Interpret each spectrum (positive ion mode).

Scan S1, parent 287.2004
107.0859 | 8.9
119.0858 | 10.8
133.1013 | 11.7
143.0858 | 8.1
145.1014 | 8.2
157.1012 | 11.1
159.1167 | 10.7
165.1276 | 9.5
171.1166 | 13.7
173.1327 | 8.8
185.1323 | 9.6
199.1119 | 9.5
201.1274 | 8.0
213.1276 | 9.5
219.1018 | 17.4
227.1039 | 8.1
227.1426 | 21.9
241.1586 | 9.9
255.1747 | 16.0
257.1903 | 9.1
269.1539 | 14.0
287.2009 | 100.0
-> Ion formula C19H27O2+; adduct and structure open. (p = 1.00). It comes off at 9.8 min.
Fragment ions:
- 107.0859: C8H11+
- 119.0858: C9H11+
- 133.1013: C10H13+
- 143.0858: C11H11+
- 145.1014: C11H13+
- 157.1012: C12H13+
- 159.1167: C12H15+
- 165.1276: C11H17O+
- 171.1166: C13H15+
- 173.1327: C13H17+
- 185.1323: C14H17+
- 199.1119: C14H15O+ loss of C5H12O
- 201.1274: C14H17O+ loss of C5H10O
- 213.1276: C15H17O+ loss of C4H10O
- 241.1586: C17H21O+ loss of C2H6O
- 255.1747: C18H23O+ loss of CH4O
- 257.1903: C18H25O+ loss of CH2O
- 287.2009: precursor

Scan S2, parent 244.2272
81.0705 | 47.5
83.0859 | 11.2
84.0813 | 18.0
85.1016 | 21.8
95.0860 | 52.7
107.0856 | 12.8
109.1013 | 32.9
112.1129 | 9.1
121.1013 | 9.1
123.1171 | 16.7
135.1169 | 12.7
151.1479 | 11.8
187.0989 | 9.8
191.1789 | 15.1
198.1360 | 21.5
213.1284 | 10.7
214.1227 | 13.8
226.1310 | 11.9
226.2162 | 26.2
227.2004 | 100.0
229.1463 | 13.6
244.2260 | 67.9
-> Likely formula C14H29NO2 ([M+H]+, ion C14H30NO2+). (p = 0.84). It comes off at 9.8 min.
Structure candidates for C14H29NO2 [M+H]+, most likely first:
- N-lauroylethanolamine, CCCCCCCCCCCC(=O)NCCO 0.11
- something else 0.89
Fragment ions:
- 81.0705: C6H9+
- 83.0859: C6H11+
- 84.0813: C5H10N+
- 85.1016: C6H13+
- 95.0860: C7H11+
- 107.0856: C8H11+
- 109.1013: C8H13+
- 112.1129: C7H14N+
- 121.1013: C9H13+
- 123.1171: C9H15+
- 151.1479: C11H19+ loss of C3H11NO2
- 227.2004: C14H27O2+ loss of NH3
- 244.2260: precursor

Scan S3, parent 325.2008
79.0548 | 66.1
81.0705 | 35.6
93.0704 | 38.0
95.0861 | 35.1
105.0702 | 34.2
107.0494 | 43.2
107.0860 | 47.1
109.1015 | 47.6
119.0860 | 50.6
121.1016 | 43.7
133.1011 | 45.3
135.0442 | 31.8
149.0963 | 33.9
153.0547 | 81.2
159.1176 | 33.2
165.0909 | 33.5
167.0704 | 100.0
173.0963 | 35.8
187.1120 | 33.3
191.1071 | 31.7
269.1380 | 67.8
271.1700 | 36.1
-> Likely formula C18H28O5 ([M+H]+, ion C18H29O5+). (p = 0.85). It comes off at 9.8 min.
Fragment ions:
- 79.0548: C6H7+
- 81.0705: C6H9+
- 93.0704: C7H9+
- 95.0861: C7H11+
- 105.0702: C8H9+
- 107.0494: C7H7O+
- 107.0860: C8H11+
- 109.1015: C8H13+
- 119.0860: C9H11+
- 121.1016: C9H13+
- 133.1011: C10H13+
- 135.0442: C8H7O2+
- 149.0963: C10H13O+
- 153.0547: C8H9O3+
- 159.1176: C12H15+
- 165.0909: C10H13O2+
- 167.0704: C9H11O3+
- 173.0963: C12H13O+
- 191.1071: C12H15O2+
- 271.1700: C18H23O2+ loss of 3 H2O

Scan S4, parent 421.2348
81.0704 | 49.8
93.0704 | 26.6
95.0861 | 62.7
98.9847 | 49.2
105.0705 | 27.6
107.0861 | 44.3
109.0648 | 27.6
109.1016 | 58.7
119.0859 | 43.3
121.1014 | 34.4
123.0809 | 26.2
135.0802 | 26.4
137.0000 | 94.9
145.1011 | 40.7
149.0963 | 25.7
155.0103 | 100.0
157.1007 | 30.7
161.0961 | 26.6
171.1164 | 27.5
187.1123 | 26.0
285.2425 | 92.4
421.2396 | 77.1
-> Low-mass fragments fit 149.0963 C10H13O+, 145.1011 C11H13+, 123.0809 C8H11O+, 121.1014 C9H13+, 119.0859 C9H11+, 109.1016 C8H13+, 109.0648 C7H9O+, 107.0861 C8H11+, 105.0705 C8H9+, 95.0861 C7H11+, 93.0704 C7H9+, 81.0704 C6H9+. It comes off at 9.9 min.

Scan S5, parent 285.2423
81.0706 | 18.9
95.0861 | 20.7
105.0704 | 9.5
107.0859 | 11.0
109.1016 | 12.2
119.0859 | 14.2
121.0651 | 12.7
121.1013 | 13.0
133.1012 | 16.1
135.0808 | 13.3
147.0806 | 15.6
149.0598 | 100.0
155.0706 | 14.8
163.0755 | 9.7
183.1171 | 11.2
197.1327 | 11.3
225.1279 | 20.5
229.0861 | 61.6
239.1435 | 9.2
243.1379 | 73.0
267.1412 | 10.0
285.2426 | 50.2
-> Ion formula C17H33O3+; adduct and structure open. A better scan would help confirm this. It comes off at 9.9 min.

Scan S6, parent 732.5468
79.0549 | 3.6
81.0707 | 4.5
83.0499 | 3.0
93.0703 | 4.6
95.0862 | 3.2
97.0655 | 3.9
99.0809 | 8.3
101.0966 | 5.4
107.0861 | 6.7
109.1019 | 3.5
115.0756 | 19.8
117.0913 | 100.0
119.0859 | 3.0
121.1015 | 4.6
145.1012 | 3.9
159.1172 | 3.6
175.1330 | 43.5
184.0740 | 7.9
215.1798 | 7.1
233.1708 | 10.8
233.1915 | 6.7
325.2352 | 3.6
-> [M+NH4]+ of C36H74O13; best candidate, uncertain: PPG (12), CC(O)COC(C)COC(C)COC(C)COC(C)COC(C)COC(C)COC(C)COC(C)COC(C)COC(C)COC(C)CO. (p = 0.66). It comes off at 9.9 min.
Structure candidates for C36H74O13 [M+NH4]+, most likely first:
- PPG (12), CC(O)COC(C)COC(C)COC(C)COC(C)COC(C)COC(C)COC(C)COC(C)COC(C)COC(C)COC(C)CO 0.66
- OCCCOCCCOCCCOCCCOCCCOCCCOCCCOCCCOCCCOCCCOCCCOCCCO 0.05
- something else 0.29
Fragment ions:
- 81.0707: C6H9+
- 93.0703: C7H9+
- 99.0809: C6H11O+
- 101.0966: C6H13O+
- 107.0861: C8H11+
- 115.0756: C6H11O2+
- 117.0913: C6H13O2+
- 121.1015: C9H13+
- 175.1330: C9H19O3+
- 215.1798: C16H23+
- 233.1915: C16H25O+

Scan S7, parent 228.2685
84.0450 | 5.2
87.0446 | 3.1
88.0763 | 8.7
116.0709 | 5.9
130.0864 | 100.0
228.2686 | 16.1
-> Ion formula probably C15H34N+. Much of the strong signal is not assigned to this ion. It comes off at 9.9 min.

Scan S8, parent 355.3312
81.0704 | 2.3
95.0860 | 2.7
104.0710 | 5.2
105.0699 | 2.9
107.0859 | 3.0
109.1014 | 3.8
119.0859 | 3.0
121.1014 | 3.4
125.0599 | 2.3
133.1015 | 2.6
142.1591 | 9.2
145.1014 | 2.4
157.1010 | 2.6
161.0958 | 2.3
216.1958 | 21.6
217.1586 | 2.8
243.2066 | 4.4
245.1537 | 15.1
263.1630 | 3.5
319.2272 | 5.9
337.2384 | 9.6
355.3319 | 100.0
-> Low-mass fragments fit 145.1014 C11H13+, 142.1591 C9H20N+, 133.1015 C10H13+, 125.0599 C7H9O2+, 121.1014 C9H13+, 119.0859 C9H11+, 109.1014 C8H13+, 107.0859 C8H11+, 105.0699 C8H9+, 104.0710 C4H10NO2+, 95.0860 C7H11+, 81.0704 C6H9+. It comes off at 9.9 min.

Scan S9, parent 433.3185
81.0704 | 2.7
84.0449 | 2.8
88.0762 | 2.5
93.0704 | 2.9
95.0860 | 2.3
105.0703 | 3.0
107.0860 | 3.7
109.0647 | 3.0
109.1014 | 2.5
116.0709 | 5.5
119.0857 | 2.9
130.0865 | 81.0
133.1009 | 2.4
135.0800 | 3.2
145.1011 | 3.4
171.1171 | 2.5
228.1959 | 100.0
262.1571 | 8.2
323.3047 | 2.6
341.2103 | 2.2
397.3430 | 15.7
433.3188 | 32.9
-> Mass differences fit HCl to 397.3430. Low-mass fragments fit 130.0865 C6H12NO2+, 116.0709 C5H10NO2+. It comes off at 9.9 min.

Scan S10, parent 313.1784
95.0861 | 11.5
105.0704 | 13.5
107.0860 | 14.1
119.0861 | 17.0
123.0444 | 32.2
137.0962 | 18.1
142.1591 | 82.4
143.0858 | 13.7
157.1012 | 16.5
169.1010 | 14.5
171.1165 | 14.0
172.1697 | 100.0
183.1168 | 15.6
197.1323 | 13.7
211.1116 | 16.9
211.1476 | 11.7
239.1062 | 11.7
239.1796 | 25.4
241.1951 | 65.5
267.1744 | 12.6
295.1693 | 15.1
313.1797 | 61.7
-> Ion formula C20H25O3+; adduct and structure open. (p = 0.97). It comes off at 9.9 min.
Fragment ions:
- 95.0861: C7H11+
- 105.0704: C8H9+
- 107.0860: C8H11+
- 119.0861: C9H11+
- 123.0444: C7H7O2+
- 137.0962: C9H13O+
- 143.0858: C11H11+
- 157.1012: C12H13+
- 169.1010: C13H13+
- 171.1165: C13H15+
- 183.1168: C14H15+
- 197.1323: C15H17+
- 211.1116: C15H15O+
- 239.1796: C18H23+ loss of C2H2O3
- 241.1951: C18H25+ loss of C2O3
- 267.1744: C19H23O+ loss of CH2O2
- 295.1693: C20H23O2+ loss of H2O
- 313.1797: precursor

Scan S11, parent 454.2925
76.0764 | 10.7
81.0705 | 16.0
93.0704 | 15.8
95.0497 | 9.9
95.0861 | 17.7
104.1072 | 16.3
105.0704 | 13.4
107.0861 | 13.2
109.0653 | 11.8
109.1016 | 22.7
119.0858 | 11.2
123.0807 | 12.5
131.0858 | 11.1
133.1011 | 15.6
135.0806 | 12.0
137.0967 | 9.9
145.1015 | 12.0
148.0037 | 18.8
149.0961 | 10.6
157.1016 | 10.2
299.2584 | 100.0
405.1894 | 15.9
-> Likely the lipid LPE 16:0 (C21H44NO7P, [M+H]+). A better scan would help confirm this. (p = 0.71). It comes off at 9.9 min.
Fragment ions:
- 76.0764: C3H10NO+
- 81.0705: C6H9+
- 93.0704: C7H9+
- 95.0497: C6H7O+
- 95.0861: C7H11+
- 104.1072: C5H14NO+
- 105.0704: C8H9+
- 107.0861: C8H11+
- 109.0653: C7H9O+
- 109.1016: C8H13+
- 119.0858: C9H11+
- 123.0807: C8H11O+
- 131.0858: C10H11+
- 133.1011: C10H13+
- 135.0806: C9H11O+
- 137.0967: C9H13O+
- 145.1015: C11H13+
- 149.0961: C10H13O+
- 157.1016: C12H13+
- 299.2584: C18H35O3+

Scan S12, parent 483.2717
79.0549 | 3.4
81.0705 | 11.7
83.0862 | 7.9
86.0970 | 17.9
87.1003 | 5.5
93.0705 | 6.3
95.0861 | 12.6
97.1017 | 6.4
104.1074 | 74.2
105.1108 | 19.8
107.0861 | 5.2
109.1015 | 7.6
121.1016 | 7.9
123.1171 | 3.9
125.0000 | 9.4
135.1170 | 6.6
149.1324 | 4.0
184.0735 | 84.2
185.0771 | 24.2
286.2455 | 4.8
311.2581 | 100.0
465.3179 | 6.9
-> Low-mass fragments fit 135.1170 C10H15+, 121.1016 C9H13+, 109.1015 C8H13+, 107.0861 C8H11+, 104.1074 C5H14NO+, 97.1017 C7H13+, 95.0861 C7H11+, 93.0705 C7H9+, 86.0970 C5H12N+, 83.0862 C6H11+, 81.0705 C6H9+. It comes off at 9.9 min.

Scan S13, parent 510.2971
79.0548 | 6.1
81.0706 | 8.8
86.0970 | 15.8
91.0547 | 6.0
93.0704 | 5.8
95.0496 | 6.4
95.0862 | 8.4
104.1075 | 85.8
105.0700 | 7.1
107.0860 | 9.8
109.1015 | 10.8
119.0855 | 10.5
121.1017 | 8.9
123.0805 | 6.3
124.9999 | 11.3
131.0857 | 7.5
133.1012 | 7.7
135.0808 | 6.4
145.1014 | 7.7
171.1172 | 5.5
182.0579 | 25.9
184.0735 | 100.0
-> Low-mass fragments fit 171.1172 C13H15+, 145.1014 C11H13+, 135.0808 C9H11O+, 133.1012 C10H13+, 131.0857 C10H11+, 123.0805 C8H11O+, 121.1017 C9H13+, 119.0855 C9H11+, 109.1015 C8H13+, 107.0860 C8H11+, 105.0700 C8H9+, 104.1075 C5H14NO+, 95.0862 C7H11+, 95.0496 C6H7O+, 93.0704 C7H9+, 91.0547 C7H7+, 86.0970 C5H12N+, 81.0706 C6H9+, 79.0548 C6H7+. Ranked ion formulas (unconfirmed): C27H45NO6P+ 0.36. It comes off at 10.0 min.

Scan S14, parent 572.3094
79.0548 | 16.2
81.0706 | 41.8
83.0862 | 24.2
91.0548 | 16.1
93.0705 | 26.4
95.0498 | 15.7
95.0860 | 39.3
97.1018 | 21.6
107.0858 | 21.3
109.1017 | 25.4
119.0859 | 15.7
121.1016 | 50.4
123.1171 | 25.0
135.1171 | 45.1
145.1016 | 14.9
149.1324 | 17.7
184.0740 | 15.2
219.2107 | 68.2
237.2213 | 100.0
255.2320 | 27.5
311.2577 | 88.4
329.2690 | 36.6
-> Likely the lipid SQMG 16:1 (C25H46O11S, [M+NH4]+). (p = 0.76). It comes off at 10.0 min.
Fragment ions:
- 79.0548: C6H7+
- 81.0706: C6H9+
- 83.0862: C6H11+
- 91.0548: C7H7+
- 93.0705: C7H9+
- 95.0498: C6H7O+
- 95.0860: C7H11+
- 97.1018: C7H13+
- 107.0858: C8H11+
- 109.1017: C8H13+
- 119.0859: C9H11+
- 121.1016: C9H13+
- 123.1171: C9H15+
- 135.1171: C10H15+
- 145.1016: C11H13+
- 149.1324: C11H17+
- 184.0740: C9H12O4+•
- 219.2107: C16H27+
- 237.2213: C16H29O+
- 255.2320: C16H31O2+
- 329.2690: C19H37O4+

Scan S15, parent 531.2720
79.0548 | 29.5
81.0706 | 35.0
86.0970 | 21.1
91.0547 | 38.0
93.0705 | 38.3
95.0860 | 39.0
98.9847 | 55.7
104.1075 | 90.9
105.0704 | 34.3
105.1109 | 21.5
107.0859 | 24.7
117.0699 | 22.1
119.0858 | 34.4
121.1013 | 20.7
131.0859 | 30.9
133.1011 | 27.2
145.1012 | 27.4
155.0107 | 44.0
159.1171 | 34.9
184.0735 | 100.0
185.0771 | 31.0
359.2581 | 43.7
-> Low-mass fragments fit 159.1171 C12H15+, 145.1012 C11H13+, 133.1011 C10H13+, 131.0859 C10H11+, 121.1013 C9H13+, 119.0858 C9H11+, 117.0699 C9H9+, 107.0859 C8H11+, 105.0704 C8H9+, 104.1075 C5H14NO+, 95.0860 C7H11+, 93.0705 C7H9+, 91.0547 C7H7+, 86.0970 C5H12N+, 81.0706 C6H9+, 79.0548 C6H7+. It comes off at 10.0 min.

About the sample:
Source given for the study: environmental samples
MS platform: Q Exactive
Preparation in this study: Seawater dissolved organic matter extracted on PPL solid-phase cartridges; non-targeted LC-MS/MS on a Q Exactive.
Extract: PPL solid-phase extraction
Setting: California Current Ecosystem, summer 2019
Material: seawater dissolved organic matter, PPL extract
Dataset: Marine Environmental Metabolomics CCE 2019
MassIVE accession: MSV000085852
